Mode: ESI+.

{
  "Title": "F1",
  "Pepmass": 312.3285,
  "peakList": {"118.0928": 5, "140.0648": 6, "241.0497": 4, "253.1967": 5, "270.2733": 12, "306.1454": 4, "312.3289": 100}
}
Tentative composition C20H42NO+. A better scan would help confirm this. Elutes at 8.3 min.

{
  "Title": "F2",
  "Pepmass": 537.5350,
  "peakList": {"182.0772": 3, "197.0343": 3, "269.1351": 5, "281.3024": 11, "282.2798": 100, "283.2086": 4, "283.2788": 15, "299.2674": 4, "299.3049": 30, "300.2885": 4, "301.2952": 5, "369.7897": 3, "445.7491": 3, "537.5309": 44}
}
Tentatively N-[2-(hexadecanoylamino)ethyl]hexadecanamide, CCCCCCCCCCCCCCCC(=O)NCCNC(=O)CCCCCCCCCCCCCCC or a related isomer (C34H68N2O2, [M+H]+). Class: Fatty Acyls. Elutes at 8.4 min.
Ranked candidates for C34H68N2O2 [M+H]+: N-[2-(hexadecanoylamino)ethyl]hexadecanamide, CCCCCCCCCCCCCCCC(=O)NCCNC(=O)CCCCCCCCCCCCCCC 0.62; none of these 0.38

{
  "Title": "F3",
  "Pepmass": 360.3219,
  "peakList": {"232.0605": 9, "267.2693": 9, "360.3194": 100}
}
Tentative composition C22H43NNaO+. This ion alone may not settle the call. Elutes at 8.4 min.

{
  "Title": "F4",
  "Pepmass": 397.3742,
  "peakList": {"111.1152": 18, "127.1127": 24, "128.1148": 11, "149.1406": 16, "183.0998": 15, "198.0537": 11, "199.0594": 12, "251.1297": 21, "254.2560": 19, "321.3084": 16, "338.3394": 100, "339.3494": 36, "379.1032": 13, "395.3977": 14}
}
Tentative composition C24H49N2O2+. A better scan would help confirm this. Elutes at 8.4 min.
Ranked candidates for C24H48N2O2 [M+H]+: N-(20-acetamidoicosyl)acetamide, CC(=O)NCCCCCCCCCCCCCCCCCCCCNC(C)=O 0.08; CCCCCCCCCCCCCCCCCC(=O)NCCCCNC(C)=O (in silico) 0.06; none of these 0.86

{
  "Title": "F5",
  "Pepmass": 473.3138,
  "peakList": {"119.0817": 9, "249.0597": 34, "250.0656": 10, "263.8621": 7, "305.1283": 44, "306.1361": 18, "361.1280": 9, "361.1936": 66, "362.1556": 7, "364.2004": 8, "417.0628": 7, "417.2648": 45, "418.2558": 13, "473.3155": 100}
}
The ion is C29H46O3P+. A better scan would help confirm this. Elutes at 8.5 min.

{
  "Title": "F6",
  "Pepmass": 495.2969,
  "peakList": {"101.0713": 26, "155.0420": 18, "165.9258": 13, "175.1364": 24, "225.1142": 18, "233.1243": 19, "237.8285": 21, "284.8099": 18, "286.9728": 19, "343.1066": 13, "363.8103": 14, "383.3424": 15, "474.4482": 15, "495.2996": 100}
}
The ion is C29H45NaO3P+. This ion alone may not settle the call. Much of the strong signal is not assigned to this ion. Elutes at 8.5 min.

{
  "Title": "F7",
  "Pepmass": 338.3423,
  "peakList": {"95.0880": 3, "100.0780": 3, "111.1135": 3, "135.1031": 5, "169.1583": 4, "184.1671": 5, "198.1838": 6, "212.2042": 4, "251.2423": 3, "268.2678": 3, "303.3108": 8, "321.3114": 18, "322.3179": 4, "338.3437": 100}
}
Tentative composition C22H44NO+. Elutes at 8.5 min.

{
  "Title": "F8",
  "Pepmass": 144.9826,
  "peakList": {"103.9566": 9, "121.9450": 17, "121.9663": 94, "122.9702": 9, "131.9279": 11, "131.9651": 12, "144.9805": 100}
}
Reads as chromium adduct ion (CrC2H7NO3+). Elutes at 8.5 min.

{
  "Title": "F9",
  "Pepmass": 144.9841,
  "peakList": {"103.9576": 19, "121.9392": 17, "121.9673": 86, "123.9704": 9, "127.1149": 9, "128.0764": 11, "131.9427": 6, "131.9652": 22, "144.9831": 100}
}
Tentative composition C5H2N2NaS+. A better scan would help confirm this. Much of the strong signal is not assigned to this ion. Elutes at 8.6 min.

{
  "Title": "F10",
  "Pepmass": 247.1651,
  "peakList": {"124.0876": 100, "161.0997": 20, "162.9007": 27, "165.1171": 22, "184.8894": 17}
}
Tentative composition C12H19N6+. A better scan would help confirm this. Elutes at 8.6 min.

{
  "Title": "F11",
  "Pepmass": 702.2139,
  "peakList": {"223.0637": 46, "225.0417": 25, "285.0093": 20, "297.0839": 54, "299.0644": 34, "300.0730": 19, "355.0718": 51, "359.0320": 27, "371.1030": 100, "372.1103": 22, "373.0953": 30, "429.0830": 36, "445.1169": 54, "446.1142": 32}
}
Reads as siloxane background ion. A better scan would help confirm this. Elutes at 8.7 min.

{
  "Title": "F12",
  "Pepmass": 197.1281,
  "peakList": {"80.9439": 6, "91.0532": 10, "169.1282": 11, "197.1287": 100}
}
Tentative composition C10H17N2O2+. A better scan would help confirm this. Elutes at 8.7 min.

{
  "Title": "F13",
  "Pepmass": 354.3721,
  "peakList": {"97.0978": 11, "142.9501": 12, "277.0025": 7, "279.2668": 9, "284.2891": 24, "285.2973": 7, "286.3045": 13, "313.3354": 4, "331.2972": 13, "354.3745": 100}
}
Tentative composition C23H48NO+. Elutes at 8.7 min.

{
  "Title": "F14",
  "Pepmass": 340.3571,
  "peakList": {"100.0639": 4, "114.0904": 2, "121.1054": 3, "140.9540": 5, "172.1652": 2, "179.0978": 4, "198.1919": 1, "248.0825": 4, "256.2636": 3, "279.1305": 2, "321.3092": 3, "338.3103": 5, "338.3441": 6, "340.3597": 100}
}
The ion is C22H46NO+. A better scan would help confirm this. Elutes at 8.9 min.

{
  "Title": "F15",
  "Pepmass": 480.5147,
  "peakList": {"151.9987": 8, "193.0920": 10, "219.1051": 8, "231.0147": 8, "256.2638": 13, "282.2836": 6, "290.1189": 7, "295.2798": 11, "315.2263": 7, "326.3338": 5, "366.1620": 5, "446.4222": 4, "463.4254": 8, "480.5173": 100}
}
Tentative composition C32H66NO+. A better scan would help confirm this. Elutes at 9.0 min.

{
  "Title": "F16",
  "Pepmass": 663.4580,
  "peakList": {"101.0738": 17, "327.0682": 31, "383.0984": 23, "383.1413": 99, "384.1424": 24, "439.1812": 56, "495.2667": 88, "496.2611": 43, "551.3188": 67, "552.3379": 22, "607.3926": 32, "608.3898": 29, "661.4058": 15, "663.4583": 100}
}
The ion is C42H64O4P+. A better scan would help confirm this. Elutes at 9.0 min.

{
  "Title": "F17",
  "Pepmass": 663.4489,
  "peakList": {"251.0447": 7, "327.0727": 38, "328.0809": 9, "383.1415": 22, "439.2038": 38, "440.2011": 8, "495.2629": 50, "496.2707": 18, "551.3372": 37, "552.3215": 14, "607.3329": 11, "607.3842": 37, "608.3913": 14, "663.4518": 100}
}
Likely Tris(2,4-di-tert-butylphenyl)phosphate, CC(C)(C)c1ccc(OP(=O)(Oc2ccc(C(C)(C)C)cc2C(C)(C)C)Oc2ccc(C(C)(C)C)cc2C(C)(C)C)c(C(C)(C)C)c1 (C42H63O4P, [M+H]+). Class: Organic phosphoric acids and derivatives. Elutes at 9.0 min.
Ranked candidates for C42H63O4P [M+H]+: Tris(2,4-di-tert-butylphenyl)phosphate, CC(C)(C)c1ccc(OP(=O)(Oc2ccc(C(C)(C)C)cc2C(C)(C)C)Oc2ccc(C(C)(C)C)cc2C(C)(C)C)c(C(C)(C)C)c1 0.78; none of these 0.22

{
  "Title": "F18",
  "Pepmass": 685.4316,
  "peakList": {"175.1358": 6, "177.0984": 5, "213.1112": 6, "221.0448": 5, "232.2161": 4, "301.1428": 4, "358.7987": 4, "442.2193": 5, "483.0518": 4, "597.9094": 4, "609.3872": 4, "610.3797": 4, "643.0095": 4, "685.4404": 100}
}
Tentative composition C42H63NaO4P+. This ion alone may not settle the call. Elutes at 9.0 min.

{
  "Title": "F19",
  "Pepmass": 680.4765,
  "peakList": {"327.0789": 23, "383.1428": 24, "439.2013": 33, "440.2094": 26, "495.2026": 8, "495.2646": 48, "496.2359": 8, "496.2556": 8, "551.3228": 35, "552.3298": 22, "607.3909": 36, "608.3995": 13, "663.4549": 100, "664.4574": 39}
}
Peaks explained: 663.4549 C42H64O4P+, 607.3909 C38H56O4P+, 551.3228 C34H48O4P+, 495.2646 C30H40O4P+. Likely Tris(2,4-di-tert-butylphenyl)phosphate, CC(C)(C)c1ccc(OP(=O)(Oc2ccc(C(C)(C)C)cc2C(C)(C)C)Oc2ccc(C(C)(C)C)cc2C(C)(C)C)c(C(C)(C)C)c1 (C42H63O4P, [M+NH4]+). Elutes at 9.1 min.
Ranked candidates for C42H63O4P [M+NH4]+: Tris(2,4-di-tert-butylphenyl)phosphate, CC(C)(C)c1ccc(OP(=O)(Oc2ccc(C(C)(C)C)cc2C(C)(C)C)Oc2ccc(C(C)(C)C)cc2C(C)(C)C)c(C(C)(C)C)c1 0.79; none of these 0.21

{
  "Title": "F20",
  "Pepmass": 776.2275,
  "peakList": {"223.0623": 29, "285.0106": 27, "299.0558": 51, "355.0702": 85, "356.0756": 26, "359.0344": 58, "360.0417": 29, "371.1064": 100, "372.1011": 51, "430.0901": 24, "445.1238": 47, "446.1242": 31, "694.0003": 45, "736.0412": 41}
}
Reads as siloxane background ion. A better scan would help confirm this. Elutes at 9.1 min.

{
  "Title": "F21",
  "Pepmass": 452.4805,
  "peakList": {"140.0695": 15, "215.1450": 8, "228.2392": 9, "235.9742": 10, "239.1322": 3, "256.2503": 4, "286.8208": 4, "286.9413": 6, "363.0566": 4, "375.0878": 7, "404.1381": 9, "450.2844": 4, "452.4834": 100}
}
Tentative composition C30H62NO+. A better scan would help confirm this. Elutes at 9.2 min.

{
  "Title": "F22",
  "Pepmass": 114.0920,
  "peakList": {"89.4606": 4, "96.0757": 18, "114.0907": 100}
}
Tentative composition C6H12NO+. This ion alone may not settle the call. Elutes at 9.2 min.

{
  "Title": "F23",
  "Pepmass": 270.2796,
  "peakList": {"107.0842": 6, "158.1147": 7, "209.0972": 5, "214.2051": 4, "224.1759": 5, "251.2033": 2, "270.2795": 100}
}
Tentative composition C17H36NO+. A better scan would help confirm this. Elutes at 9.3 min.

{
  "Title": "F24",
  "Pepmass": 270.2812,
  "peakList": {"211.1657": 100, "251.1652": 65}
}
Tentative composition C17H36NO+. A better scan would help confirm this. Elutes at 9.4 min.

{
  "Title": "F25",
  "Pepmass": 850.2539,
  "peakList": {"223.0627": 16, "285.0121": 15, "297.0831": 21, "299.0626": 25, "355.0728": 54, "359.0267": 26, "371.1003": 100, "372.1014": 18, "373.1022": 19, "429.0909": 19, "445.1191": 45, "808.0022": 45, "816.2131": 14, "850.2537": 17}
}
Reads as siloxane background ion. A better scan would help confirm this. Elutes at 9.5 min.

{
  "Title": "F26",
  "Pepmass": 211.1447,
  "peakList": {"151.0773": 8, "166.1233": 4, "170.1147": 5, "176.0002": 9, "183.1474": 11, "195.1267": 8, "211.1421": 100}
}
The ion is C11H19N2O2+. A better scan would help confirm this. Elutes at 9.6 min.

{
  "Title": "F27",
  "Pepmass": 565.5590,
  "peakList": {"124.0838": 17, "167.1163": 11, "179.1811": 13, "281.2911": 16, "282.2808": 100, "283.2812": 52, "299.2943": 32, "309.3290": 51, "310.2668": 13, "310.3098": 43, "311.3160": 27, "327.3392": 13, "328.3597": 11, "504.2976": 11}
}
The ion is C36H73N2O2+. Class: Fatty Acyls. A better scan would help confirm this. Elutes at 9.7 min.

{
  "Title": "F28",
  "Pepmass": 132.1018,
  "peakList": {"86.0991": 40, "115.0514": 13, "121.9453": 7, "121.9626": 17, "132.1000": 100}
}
The ion is C6H14NO2+. A better scan would help confirm this. Elutes at 9.8 min.

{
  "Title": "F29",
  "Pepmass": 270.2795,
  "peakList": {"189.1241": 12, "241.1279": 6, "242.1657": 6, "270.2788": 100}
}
Tentative composition C17H36NO+. A better scan would help confirm this. Elutes at 9.9 min.

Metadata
Source: Staphylococcus capitis
Instrument: maXis
Study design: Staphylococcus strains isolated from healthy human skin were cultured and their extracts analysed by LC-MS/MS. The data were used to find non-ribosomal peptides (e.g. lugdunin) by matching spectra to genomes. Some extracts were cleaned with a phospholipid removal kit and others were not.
Medium: Tryptic Soy Broth
Material: bacterial culture supernatant extract
Setting: healthy human skin isolate
Extract: methanol
Data set: Staphylococcus healthy skin isolates
Repository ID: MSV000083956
